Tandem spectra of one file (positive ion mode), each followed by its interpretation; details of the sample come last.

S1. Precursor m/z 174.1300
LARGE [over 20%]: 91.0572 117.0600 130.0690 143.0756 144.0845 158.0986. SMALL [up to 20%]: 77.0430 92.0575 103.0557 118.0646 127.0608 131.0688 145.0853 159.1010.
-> Tentative composition C12H16N+. A better scan would help confirm this. Much of the strong signal is not assigned to this ion. tR 230 s.

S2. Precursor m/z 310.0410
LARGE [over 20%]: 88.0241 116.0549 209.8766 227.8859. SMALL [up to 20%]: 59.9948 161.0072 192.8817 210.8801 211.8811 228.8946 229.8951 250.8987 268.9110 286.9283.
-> Likely inorganic or metal-containing ion. A better scan would help confirm this. Confidence 0.78. tR 230 s.

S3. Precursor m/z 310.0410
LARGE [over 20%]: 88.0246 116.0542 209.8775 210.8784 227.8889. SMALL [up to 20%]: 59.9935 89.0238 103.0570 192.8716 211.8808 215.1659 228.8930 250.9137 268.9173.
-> Likely inorganic or metal-containing ion. A better scan would help confirm this. Confidence 0.78. tR 230 s.

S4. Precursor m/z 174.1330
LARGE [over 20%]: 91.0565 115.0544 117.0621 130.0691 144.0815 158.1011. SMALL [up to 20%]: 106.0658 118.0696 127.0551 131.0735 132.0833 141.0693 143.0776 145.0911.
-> Mass differences fit C4H8 to 118.0696. No formula scored well. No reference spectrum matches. tR 231 s.

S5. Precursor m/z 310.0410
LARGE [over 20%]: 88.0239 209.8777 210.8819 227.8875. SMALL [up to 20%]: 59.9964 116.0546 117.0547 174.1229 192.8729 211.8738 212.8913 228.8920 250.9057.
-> Likely inorganic or metal-containing ion. A better scan would help confirm this. Confidence 0.78. tR 231 s.

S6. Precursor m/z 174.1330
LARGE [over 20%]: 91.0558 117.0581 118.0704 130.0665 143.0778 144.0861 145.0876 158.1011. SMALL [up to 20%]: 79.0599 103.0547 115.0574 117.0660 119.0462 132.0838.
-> Mass differences fit C4H8 to 118.0704. No formula scored well. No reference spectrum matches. tR 232 s.

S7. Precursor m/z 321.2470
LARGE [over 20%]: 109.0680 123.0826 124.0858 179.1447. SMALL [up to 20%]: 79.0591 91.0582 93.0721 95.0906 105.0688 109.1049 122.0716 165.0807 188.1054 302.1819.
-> No formula scored well. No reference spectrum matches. tR 233 s.

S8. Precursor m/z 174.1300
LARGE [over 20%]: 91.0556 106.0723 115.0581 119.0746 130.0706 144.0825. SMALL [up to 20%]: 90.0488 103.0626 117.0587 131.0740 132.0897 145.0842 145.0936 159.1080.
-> Low-mass fragments fit 144.0825 C10H10N+, 91.0556 C7H7+. Often a marker: 91.0556 (benzyl or tropylium); isomers are possible. No formula scored well. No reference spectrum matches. tR 234 s.

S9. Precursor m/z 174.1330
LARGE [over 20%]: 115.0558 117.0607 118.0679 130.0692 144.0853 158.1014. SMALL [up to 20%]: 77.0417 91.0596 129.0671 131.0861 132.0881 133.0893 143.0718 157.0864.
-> Tentative composition C9H20NS+. The call may need more than this one scan. Confidence 0.60. tR 237 s.
Annotated peaks: 158.1014 C8H16NS+ (CH4 lost) | 144.0853 C7H14NS+ (C2H6 lost) | 130.0692 C6H12NS+ (C3H8 lost) | 77.0417 C3H9S+ (C6H11N lost)

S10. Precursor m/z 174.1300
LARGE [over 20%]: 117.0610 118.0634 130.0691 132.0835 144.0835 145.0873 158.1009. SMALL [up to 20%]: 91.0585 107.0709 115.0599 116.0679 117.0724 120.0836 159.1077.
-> Mass differences fit C3H6 to 132.0835. No formula scored well. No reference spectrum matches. tR 238 s.

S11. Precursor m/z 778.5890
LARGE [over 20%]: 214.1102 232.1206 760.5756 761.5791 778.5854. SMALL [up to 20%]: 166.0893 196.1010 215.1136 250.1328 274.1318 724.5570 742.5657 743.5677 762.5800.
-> Likely formula C45H79NO9 ([M+H]+, ion C45H80NO9+). tR 239 s.

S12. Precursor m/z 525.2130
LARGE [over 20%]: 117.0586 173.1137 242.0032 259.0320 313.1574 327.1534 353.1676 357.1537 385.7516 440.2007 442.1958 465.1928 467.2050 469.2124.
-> Candidate ion formulas, none certain: C25H37N2O6S2+ (score 0.09, explains 87%). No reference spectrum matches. tR 239 s.

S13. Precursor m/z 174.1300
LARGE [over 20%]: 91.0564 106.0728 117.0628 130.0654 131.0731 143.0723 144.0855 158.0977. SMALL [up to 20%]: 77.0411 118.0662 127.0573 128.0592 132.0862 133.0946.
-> Low-mass fragments fit 158.0977 C11H12N+, 130.0654 C9H8N+. Often a marker: 130.0654 (indole methylene); isomers are possible. No formula scored well. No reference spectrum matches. tR 240 s.

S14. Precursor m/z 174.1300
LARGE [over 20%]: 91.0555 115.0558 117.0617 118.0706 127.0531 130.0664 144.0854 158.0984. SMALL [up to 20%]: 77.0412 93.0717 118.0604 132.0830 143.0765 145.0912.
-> Mass differences fit C3H6 to 132.0830, C3H9N to 115.0558. Low-mass fragments fit 130.0664 C9H8N+, 115.0558 C9H7+, 91.0555 C7H7+. Often a marker: 130.0664 (indole methylene), 91.0555 (benzyl or tropylium); isomers are possible. No formula scored well. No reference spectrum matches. tR 240 s.

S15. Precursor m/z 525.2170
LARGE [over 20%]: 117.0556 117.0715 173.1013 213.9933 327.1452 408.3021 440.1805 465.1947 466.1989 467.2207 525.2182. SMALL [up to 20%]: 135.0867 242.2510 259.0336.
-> Mass differences fit C2H4O2 to 465.1947. Low-mass fragments fit 117.0556 C5H9O3+. No formula scored well. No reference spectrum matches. tR 241 s.

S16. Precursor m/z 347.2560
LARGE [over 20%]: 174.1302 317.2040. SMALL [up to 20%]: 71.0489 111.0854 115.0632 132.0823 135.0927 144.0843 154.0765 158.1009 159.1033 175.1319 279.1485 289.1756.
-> Possibly a dimer of the ion at 174.1302. Low-mass fragments fit 159.1033 C8H15O3+, 135.0927 C8H11N2+, 132.0823 C9H10N+. No formula scored well. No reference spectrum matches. tR 241 s.

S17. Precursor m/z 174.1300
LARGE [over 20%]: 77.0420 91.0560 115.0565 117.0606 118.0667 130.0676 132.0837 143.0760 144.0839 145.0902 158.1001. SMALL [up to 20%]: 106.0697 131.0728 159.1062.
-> Mass differences fit C3H6 to 132.0837, C4H8 to 118.0667, C3H9N to 115.0565. Low-mass fragments fit 118.0667 C8H8N+. No formula scored well. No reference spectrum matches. tR 242 s.

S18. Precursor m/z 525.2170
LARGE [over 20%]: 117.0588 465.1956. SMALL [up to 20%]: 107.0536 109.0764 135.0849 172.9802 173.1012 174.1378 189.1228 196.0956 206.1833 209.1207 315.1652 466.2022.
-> Mass differences fit C2H4O2 to 465.1956. Low-mass fragments fit 109.0764 C6H9N2+. No formula scored well. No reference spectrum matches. tR 244 s.

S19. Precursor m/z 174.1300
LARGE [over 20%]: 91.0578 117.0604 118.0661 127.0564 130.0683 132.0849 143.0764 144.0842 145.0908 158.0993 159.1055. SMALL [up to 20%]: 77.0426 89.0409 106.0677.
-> Mass differences fit C4H8 to 118.0661, C5H8 to 106.0677. Low-mass fragments fit 118.0661 C8H8N+. No formula scored well. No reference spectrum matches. tR 245 s.

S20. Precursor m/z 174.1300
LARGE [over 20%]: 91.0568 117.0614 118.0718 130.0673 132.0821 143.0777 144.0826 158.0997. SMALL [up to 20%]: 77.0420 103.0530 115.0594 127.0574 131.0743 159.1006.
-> Mass differences fit C3H6 to 132.0821. Low-mass fragments fit 132.0821 C9H10N+. No formula scored well. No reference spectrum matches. tR 246 s.

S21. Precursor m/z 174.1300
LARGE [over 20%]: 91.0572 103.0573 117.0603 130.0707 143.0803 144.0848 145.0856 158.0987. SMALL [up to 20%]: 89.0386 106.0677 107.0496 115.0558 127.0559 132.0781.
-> Mass differences fit C3H9N to 115.0558, C5H8 to 106.0677. No formula scored well. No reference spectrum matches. tR 247 s.

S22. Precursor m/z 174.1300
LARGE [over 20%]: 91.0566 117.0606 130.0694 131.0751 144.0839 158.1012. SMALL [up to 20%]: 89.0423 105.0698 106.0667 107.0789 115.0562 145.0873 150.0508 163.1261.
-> Mass differences fit C3H9N to 115.0562, C5H8 to 106.0667. No formula scored well. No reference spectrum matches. tR 248 s.

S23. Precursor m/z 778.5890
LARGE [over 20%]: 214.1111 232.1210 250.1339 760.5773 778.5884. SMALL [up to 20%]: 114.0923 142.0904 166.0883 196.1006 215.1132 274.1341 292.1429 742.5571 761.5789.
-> Likely formula C45H79NO9 ([M+H]+, ion C45H80NO9+). tR 252 s.

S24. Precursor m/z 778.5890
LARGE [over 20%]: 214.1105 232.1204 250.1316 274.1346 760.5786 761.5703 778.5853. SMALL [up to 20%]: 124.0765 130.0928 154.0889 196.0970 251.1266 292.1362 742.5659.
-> Likely formula C45H79NO9 ([M+H]+, ion C45H80NO9+). tR 253 s.

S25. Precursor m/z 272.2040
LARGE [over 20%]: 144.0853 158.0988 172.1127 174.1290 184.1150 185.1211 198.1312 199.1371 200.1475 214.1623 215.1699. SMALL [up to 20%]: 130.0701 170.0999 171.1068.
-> Low-mass fragments fit 174.1290 C12H16N+. No formula scored well. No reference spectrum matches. tR 254 s.

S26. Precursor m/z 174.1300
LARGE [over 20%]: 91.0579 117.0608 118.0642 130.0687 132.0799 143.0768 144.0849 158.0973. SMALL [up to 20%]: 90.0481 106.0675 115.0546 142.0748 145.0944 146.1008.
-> Mass differences fit C5H8 to 106.0675. Low-mass fragments fit 158.0973 C11H12N+, 115.0546 C9H7+. No formula scored well. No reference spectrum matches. tR 254 s.

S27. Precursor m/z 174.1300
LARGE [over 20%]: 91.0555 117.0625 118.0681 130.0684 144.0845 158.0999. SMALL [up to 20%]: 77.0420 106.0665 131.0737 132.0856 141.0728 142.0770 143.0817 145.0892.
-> Low-mass fragments fit 106.0665 C7H8N+, 91.0555 C7H7+. Often a marker: 91.0555 (benzyl or tropylium); isomers are possible. No formula scored well. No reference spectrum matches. tR 255 s.

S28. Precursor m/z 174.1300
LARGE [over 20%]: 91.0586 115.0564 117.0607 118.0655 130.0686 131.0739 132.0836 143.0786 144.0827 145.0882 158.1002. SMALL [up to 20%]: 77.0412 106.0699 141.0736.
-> Mass differences fit C3H6 to 132.0836, C3H9N to 115.0564. Low-mass fragments fit 118.0655 C8H8N+. No formula scored well. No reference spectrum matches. tR 255 s.

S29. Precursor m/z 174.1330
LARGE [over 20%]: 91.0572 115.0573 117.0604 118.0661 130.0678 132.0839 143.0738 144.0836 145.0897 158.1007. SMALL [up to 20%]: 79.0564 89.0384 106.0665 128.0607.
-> No formula scored well. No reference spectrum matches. tR 256 s.

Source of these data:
Sample origin: Bacillus velezensis and Burkholderia glumae
Instrument: Xevo G2 Q-Tof
Preparation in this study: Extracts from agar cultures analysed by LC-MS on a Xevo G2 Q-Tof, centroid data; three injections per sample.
Setting: co-culture zone, pathogen side
Treatment: co-culture with B. glumae
Project: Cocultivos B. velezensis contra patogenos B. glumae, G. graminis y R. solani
